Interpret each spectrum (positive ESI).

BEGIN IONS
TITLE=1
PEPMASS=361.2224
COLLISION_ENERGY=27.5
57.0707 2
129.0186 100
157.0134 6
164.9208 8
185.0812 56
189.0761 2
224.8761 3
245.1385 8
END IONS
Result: Likely Tributyl citrate, CCCCOC(=O)CC(O)(CC(=O)OCCCC)C(=O)OCCCC (C18H32O7, [M+H]+). Class: Carboxylic acids and derivatives. Retention 1.9 min.
Possible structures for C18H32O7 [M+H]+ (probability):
- Tributyl citrate, CCCCOC(=O)CC(O)(CC(=O)OCCCC)C(=O)OCCCC: 83%
- tris(2-methylpropyl) 2-hydroxypropane-1,2,3-tricarboxylate, CC(C)COC(=O)CC(O)(CC(=O)OCC(C)C)C(=O)OCC(C)C: 5%
- not listed: 12%
Peaks:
- 245.1385: C12H21O5+ (loss of C6H12O2)
- 185.0812: C9H13O4+ (loss of C9H20O3)
- 157.0134: C6H5O5+
- 129.0186: C5H5O4+

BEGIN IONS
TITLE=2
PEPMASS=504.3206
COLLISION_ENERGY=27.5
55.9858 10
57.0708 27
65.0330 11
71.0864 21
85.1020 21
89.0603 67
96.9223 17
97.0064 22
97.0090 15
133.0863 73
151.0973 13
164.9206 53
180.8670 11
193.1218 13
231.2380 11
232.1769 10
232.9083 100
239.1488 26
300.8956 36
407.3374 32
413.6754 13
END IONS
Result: Tentative composition C22H50NO9S+. Some main peaks are unassigned, so the spectrum may be mixed. Retention 1.9 min.

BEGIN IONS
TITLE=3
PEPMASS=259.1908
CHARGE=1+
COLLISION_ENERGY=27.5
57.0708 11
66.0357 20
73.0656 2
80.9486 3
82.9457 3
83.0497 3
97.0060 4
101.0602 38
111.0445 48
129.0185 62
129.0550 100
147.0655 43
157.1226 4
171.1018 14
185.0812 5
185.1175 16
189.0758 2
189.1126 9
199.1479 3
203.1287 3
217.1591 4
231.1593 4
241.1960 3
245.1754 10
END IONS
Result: Ion C14H27O4+, likely [M+H]+ of C14H26O4; structure open. Class: Fatty Acyls. Retention 1.9 min.
Possible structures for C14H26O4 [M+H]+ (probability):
- Diisobutyl adipate, CC(C)COC(=O)CCCCC(=O)OCC(C)C: 30%
- dibutyladipate, CCCCOC(=O)CCCCC(=O)OCCCC: 21%
- not listed: 49%
Peaks:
- 245.1754: C13H25O4+ (loss of CH2)
- 189.1126: C9H17O4+ (loss of C5H10)
- 185.1175: C10H17O3+ (loss of C4H10O)
- 171.1018: C9H15O3+ (loss of C5H12O)
- 157.1226: C9H17O2+ (loss of C5H10O2)
- 147.0655: C6H11O4+ (loss of C8H16)
- 129.0550: C6H9O3+ (loss of C8H18O)
- 111.0445: C6H7O2+ (loss of C8H20O2)
- 101.0602: C5H9O2+ (loss of C9H18O2)
- 57.0708: C4H9+

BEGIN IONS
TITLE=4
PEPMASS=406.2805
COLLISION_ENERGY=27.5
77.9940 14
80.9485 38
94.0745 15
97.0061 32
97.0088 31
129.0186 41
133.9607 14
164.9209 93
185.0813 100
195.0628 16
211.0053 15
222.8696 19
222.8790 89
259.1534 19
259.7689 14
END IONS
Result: Tentative composition C20H40NO7+. Some main peaks are unassigned, so the spectrum may be mixed. Retention 1.9 min.

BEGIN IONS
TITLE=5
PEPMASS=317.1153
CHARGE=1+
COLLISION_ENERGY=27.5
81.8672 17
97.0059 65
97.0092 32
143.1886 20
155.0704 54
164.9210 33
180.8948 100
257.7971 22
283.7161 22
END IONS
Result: The ion is C16H22KO4+. This ion alone may not settle the call. Some main peaks are unassigned, so the spectrum may be mixed. Retention 1.9 min.

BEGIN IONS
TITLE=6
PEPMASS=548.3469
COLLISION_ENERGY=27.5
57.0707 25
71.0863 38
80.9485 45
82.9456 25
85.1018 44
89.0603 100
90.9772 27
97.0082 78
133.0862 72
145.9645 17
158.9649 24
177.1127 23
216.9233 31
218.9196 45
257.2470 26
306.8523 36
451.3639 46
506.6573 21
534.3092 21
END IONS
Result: Tentative composition C24H54NO10S+. A better scan would help confirm this. Retention 1.9 min.

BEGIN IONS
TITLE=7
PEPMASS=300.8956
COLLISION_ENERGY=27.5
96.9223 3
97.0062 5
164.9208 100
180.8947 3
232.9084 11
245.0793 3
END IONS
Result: Reads as inorganic or metal-containing ion. The spectrum may be mixed. Retention 1.9 min.

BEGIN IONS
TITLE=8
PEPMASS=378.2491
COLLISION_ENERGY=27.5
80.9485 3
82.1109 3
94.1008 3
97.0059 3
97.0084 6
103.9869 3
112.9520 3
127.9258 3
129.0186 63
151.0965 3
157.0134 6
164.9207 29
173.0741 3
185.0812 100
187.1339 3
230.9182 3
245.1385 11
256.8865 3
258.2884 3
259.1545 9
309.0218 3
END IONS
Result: Likely Tributyl citrate, CCCCOC(=O)CC(O)(CC(=O)OCCCC)C(=O)OCCCC (C18H32O7, [M+NH4]+). Class: Carboxylic acids and derivatives. Retention 1.9 min.
Possible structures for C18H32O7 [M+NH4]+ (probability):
- Tributyl citrate, CCCCOC(=O)CC(O)(CC(=O)OCCCC)C(=O)OCCCC: 70%
- tris(2-methylpropyl) 2-hydroxypropane-1,2,3-tricarboxylate, CC(C)COC(=O)CC(O)(CC(=O)OCC(C)C)C(=O)OCC(C)C: 5%
- dibutyl 2-(1-butylperoxyethenyl)-2-hydroxybutanedioate, C=C(OOCCCC)C(O)(CC(=O)OCCCC)C(=O)OCCCC: 3%
- not listed: 22%
Peaks:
- 259.1545: C13H23O5+ (loss of C5H13NO2)
- 245.1385: C12H21O5+ (loss of C6H15NO2)
- 185.0812: C9H13O4+ (loss of C9H23NO3)
- 157.0134: C6H5O5+
- 129.0186: C5H5O4+

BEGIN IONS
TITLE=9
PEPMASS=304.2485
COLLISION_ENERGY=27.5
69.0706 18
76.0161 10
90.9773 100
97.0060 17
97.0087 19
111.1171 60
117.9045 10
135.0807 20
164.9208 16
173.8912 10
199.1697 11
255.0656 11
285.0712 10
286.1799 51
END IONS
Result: The ion is C16H34NO4+. A better scan would help confirm this. Retention 1.9 min.

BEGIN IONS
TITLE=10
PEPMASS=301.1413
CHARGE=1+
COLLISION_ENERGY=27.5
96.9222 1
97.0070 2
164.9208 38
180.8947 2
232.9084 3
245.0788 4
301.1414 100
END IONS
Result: The ion is C16H22NaO4+. This ion alone may not settle the call. Retention 1.9 min.

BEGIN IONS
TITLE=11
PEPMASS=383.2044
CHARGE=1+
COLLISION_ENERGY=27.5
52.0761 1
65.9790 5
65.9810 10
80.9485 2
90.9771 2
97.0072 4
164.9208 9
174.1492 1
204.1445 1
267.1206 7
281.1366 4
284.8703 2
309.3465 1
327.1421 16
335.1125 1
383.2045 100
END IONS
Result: The ion is C18H32NaO7+. A better scan would help confirm this. Retention 1.9 min.

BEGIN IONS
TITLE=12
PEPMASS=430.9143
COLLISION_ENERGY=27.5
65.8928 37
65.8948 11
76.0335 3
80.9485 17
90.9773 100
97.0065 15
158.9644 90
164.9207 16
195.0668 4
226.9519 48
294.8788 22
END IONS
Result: Reads as salt cluster ion (C6H6O12Na7+). Retention 1.9 min.

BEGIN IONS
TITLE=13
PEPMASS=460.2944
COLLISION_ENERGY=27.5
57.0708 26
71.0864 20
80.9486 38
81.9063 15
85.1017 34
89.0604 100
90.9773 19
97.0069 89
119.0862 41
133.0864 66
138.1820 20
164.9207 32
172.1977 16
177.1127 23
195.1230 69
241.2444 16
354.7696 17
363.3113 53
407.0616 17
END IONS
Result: Tentative composition C20H46NO8S+. Retention 1.9 min.
Possible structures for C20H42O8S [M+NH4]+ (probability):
- CCCCCCCCCCCCOCCOCCOCCOCCOS(=O)(=O)O: 44%
- not listed: 56%
Peaks:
- 363.3113: C20H43O5+ (loss of H3NO3S)
- 195.1230: C8H19O5+
- 177.1127: C8H17O4+
- 133.0864: C6H13O3+
- 119.0862: C9H11+
- 89.0604: C4H9O2+
- 85.1017: C6H13+
- 71.0864: C5H11+
- 57.0708: C4H9+

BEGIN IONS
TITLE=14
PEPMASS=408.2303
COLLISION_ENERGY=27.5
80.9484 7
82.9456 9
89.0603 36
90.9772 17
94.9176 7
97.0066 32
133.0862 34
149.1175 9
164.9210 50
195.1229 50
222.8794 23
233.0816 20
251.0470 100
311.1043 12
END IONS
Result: Fragments with one fitting formula: 149.1175 C7H17O3+, 133.0862 C6H13O3+, 89.0603 C4H9O2+. Possible markers: 133.0862 (polyethylene glycol unit), 89.0603 (polyethylene glycol unit). The spectrum may be mixed. Retention 1.9 min.

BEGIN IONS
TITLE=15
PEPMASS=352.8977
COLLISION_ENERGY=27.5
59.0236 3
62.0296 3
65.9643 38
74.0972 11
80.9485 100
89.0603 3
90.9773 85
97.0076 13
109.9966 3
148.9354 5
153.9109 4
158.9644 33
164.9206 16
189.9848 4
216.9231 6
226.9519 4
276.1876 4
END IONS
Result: Reads as inorganic or metal-containing ion. Retention 1.9 min.

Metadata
Organism or sample type: Homo sapiens
Acquired on: Thermo Q Exactive Orbitrap
Time: day 6
Treatment: adipogenic differentiation cocktail
Method: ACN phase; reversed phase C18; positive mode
Extract: ACN phase
Material: Adipocyte spheroids
Strain: TERT-hWA
Project: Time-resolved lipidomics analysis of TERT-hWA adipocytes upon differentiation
